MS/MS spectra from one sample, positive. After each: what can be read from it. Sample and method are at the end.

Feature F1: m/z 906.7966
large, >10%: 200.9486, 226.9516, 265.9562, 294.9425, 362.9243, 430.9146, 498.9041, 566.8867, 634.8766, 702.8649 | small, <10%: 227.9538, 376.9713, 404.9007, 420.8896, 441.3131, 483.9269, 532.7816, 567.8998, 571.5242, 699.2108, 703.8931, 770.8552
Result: Reads as salt cluster ion (C10H15O27S2Na12+). Confidence 0.72. RT 12.8 min.

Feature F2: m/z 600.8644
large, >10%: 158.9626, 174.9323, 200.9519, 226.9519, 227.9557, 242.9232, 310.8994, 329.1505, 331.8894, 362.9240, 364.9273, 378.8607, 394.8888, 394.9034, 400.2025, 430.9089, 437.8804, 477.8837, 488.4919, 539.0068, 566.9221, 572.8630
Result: Likely inorganic or metal-containing ion. This scan alone may not settle the call. Confidence 0.78. RT 13.0 min.

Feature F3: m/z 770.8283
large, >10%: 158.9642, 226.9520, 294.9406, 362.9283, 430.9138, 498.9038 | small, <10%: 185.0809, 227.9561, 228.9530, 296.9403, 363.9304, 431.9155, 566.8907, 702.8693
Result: Reads as salt cluster ion (C8H13O23S2Na10+). Confidence 0.84. RT 13.1 min.

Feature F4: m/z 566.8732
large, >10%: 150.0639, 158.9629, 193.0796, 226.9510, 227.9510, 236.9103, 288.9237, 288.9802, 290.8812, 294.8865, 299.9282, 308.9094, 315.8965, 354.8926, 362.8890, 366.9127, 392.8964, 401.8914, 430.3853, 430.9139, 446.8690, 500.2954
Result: Likely inorganic or metal-containing ion. This scan alone may not settle the call. Confidence 0.52. RT 13.2 min.

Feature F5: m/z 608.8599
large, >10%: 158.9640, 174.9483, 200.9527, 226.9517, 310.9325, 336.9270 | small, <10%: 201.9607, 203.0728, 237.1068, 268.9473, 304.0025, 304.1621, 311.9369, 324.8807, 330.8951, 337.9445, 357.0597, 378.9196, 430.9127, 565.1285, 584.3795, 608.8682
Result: Likely inorganic or metal-containing ion. This scan alone may not settle the call. Confidence 0.53. RT 13.2 min.

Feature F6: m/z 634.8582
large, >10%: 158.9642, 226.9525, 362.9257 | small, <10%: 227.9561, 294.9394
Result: Likely inorganic or metal-containing ion. Confidence 0.80. RT 13.2 min.

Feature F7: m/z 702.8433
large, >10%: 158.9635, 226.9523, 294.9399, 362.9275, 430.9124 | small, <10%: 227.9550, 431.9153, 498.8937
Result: Reads as salt cluster ion (C7H9N2O21Na9K+). Confidence 0.57. RT 13.1 min.

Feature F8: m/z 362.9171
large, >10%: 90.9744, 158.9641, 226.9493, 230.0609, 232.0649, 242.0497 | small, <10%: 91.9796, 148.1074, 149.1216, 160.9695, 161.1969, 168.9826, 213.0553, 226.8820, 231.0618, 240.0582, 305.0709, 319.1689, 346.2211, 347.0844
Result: Likely inorganic or metal-containing ion. This scan alone may not settle the call. Confidence 0.55. RT 13.1 min.

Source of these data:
Sample origin: Acropora yongei
MS platform: maXis
Study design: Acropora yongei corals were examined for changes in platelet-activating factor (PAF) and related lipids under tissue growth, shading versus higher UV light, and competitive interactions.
Sample: material: coral tissue extract; extract: 70% methanol; method: C18 UPLC, positive ESI, maXis Q-TOF
Data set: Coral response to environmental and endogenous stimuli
Keywords: coral, bleaching, growth, ontogeny
